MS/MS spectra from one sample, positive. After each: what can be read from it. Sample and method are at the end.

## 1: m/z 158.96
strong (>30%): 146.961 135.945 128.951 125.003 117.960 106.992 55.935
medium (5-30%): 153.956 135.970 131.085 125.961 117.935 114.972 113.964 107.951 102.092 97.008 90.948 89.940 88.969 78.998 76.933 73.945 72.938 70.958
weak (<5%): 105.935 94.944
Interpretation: Likely inorganic or metal-containing ion. Confidence 0.80. Observed at 257 s.

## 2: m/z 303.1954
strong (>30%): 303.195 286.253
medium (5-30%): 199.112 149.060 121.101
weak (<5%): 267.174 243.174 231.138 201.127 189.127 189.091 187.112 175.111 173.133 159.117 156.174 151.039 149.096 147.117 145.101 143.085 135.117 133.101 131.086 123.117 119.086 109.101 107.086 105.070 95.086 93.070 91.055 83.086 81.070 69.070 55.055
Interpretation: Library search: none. Formula: undetermined. Low-mass fragments fit 156.174 C10H22N+, 143.085 C11H11+, 109.101 C8H13+, 107.086 C8H11+, 105.070 C8H9+, 95.086 C7H11+, 93.070 C7H9+, 91.055 C7H7+, 81.070 C6H9+, 69.070 C5H9+. Observed at 260 s.

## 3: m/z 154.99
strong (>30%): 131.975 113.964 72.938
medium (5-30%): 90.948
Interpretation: Likely inorganic or metal-containing ion. Confidence 0.80. Observed at 260 s.

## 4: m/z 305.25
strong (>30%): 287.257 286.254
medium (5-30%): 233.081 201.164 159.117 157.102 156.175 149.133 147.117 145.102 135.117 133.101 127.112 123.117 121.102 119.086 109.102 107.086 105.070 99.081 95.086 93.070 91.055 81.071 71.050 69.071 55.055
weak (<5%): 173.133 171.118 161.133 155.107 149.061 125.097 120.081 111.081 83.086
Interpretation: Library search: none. Formula: undetermined. Low-mass fragments fit 109.102 C8H13+, 107.086 C8H11+, 105.070 C8H9+, 99.081 C6H11O+, 95.086 C7H11+, 93.070 C7H9+, 91.055 C7H7+. Observed at 260 s.

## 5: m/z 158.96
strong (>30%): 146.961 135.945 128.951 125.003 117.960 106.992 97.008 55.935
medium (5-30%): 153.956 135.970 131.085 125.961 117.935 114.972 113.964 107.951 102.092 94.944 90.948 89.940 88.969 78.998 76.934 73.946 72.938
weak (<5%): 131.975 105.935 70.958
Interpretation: Likely inorganic or metal-containing ion. Confidence 0.80. Observed at 261 s.

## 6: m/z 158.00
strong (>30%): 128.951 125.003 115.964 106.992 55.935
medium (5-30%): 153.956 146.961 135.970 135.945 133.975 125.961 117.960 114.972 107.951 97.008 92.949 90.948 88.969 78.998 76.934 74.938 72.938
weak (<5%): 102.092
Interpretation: Likely inorganic or metal-containing ion. Confidence 0.80. Observed at 261 s.

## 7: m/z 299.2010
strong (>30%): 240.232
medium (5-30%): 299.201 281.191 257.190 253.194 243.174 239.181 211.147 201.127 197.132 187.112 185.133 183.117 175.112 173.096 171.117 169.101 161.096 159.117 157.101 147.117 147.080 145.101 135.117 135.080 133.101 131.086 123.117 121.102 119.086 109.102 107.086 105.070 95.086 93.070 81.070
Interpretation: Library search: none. Formula: undetermined. Low-mass fragments fit 171.117 C13H15+, 169.101 C13H13+, 157.101 C12H13+, 135.080 C9H11O+, 131.086 C10H11+, 119.086 C9H11+, 109.102 C8H13+, 107.086 C8H11+, 105.070 C8H9+, 95.086 C7H11+, 93.070 C7H9+, 81.070 C6H9+. Observed at 261 s.

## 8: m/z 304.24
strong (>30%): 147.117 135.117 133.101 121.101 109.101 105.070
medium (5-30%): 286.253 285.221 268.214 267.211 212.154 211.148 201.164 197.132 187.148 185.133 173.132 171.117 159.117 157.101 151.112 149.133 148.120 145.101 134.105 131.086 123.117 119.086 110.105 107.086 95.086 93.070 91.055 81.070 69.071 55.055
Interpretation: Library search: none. Formula: undetermined. Low-mass fragments fit 173.132 C13H17+, 171.117 C13H15+, 157.101 C12H13+, 151.112 C10H15O+, 149.133 C11H17+, 131.086 C10H11+, 119.086 C9H11+, 109.101 C8H13+, 107.086 C8H11+, 105.070 C8H9+, 95.086 C7H11+, 93.070 C7H9+, 91.055 C7H7+, 81.070 C6H9+, 69.071 C5H9+. Observed at 262 s.

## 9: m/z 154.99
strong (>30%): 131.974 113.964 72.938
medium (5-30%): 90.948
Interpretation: Likely inorganic or metal-containing ion. Confidence 0.80. Observed at 263 s.

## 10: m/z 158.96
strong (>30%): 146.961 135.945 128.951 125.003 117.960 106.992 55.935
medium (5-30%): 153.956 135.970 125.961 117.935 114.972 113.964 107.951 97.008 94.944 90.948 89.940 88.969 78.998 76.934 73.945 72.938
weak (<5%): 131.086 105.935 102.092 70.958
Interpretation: Likely inorganic or metal-containing ion. Confidence 0.80. Observed at 264 s.

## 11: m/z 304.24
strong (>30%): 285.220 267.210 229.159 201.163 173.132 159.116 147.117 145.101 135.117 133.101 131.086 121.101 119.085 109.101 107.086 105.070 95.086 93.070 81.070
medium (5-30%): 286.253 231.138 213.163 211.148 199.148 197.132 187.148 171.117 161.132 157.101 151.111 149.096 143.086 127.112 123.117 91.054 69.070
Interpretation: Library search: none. Formula: undetermined. Low-mass fragments fit 173.132 C13H17+, 171.117 C13H15+, 161.132 C12H17+, 149.096 C10H13O+, 143.086 C11H11+, 131.086 C10H11+, 127.112 C8H15O+, 119.085 C9H11+, 109.101 C8H13+, 107.086 C8H11+, 105.070 C8H9+, 95.086 C7H11+, 93.070 C7H9+, 91.054 C7H7+, 81.070 C6H9+, 69.070 C5H9+. Possible markers: 91.054 (benzyl or tropylium). Observed at 265 s.

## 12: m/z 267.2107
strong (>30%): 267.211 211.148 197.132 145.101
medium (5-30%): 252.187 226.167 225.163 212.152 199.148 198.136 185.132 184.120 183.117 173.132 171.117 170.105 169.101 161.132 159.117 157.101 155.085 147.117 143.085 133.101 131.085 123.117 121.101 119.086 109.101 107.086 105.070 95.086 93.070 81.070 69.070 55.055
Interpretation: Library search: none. Formula: undetermined. Low-mass fragments fit 173.132 C13H17+, 171.117 C13H15+, 169.101 C13H13+, 161.132 C12H17+, 157.101 C12H13+, 155.085 C12H11+, 143.085 C11H11+, 131.085 C10H11+, 119.086 C9H11+, 109.101 C8H13+, 107.086 C8H11+, 105.070 C8H9+, 95.086 C7H11+, 93.070 C7H9+, 81.070 C6H9+, 69.070 C5H9+, 55.055 C4H7+. Observed at 265 s.

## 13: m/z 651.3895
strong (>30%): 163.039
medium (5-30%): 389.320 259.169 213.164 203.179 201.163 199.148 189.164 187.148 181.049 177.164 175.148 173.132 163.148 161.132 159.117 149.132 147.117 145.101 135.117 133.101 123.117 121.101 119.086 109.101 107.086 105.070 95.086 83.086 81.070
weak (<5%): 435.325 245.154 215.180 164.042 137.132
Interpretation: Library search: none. Formula: undetermined. Low-mass fragments fit 173.132 C13H17+, 163.148 C12H19+, 161.132 C12H17+, 149.132 C11H17+, 119.086 C9H11+, 109.101 C8H13+, 107.086 C8H11+, 105.070 C8H9+, 95.086 C7H11+, 83.086 C6H11+, 81.070 C6H9+. Observed at 266 s.

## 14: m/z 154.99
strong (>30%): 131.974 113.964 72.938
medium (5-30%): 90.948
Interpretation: Likely inorganic or metal-containing ion. Confidence 0.80. Observed at 267 s.

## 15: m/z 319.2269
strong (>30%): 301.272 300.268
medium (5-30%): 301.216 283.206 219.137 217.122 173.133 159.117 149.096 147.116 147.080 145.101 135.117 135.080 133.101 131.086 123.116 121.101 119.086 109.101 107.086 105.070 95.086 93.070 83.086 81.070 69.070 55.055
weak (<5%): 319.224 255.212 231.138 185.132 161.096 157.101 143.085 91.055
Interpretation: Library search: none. Formula: undetermined. Low-mass fragments fit 173.133 C13H17+, 149.096 C10H13O+, 135.080 C9H11O+, 131.086 C10H11+, 119.086 C9H11+, 109.101 C8H13+, 107.086 C8H11+, 105.070 C8H9+, 95.086 C7H11+, 93.070 C7H9+, 83.086 C6H11+, 81.070 C6H9+, 69.070 C5H9+. Observed at 267 s.

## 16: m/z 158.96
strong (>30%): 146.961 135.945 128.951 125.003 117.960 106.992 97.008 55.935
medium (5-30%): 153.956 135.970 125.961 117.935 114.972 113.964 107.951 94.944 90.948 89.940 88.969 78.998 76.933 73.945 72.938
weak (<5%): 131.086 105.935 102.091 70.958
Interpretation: Likely inorganic or metal-containing ion. Confidence 0.80. Observed at 268 s.

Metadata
Source: Euphorbiaceae
Acquired on: Q-Exactive Plus
Preparation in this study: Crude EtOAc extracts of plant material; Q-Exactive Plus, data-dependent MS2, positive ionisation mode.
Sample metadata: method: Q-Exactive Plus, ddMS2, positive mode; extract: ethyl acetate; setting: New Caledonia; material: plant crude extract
Data set: New Caledonian Euphorbiaceae part1
Repository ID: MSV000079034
